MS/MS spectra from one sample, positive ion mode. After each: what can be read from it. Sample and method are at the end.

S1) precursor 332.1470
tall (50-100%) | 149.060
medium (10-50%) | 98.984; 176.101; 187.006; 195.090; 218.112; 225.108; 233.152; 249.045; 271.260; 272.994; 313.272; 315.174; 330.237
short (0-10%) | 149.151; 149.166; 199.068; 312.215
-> The ion is C18H22NO5+. This scan alone may not settle the call. Much of the strong signal is not assigned to this ion. Observed at 1.7 min.

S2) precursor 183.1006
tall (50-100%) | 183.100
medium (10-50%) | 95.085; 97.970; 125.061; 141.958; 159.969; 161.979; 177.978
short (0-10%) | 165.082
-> Tentative composition C10H15O3+. This scan alone may not settle the call. Observed at 1.7 min.

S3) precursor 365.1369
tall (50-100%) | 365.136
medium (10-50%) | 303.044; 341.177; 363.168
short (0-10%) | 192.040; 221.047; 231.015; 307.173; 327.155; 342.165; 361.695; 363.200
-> Tentative composition C20H22NaO5+. Another ion of the same compound would help confirm this. Observed at 1.7 min.

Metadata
Source: Homo sapiens
Mass spectrometer: maXis
Preparation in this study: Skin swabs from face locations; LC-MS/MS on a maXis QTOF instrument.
Material: facial skin swab
Time: day 1, 24 hours after first use
Treatment: Colgate facial cleanser
Study: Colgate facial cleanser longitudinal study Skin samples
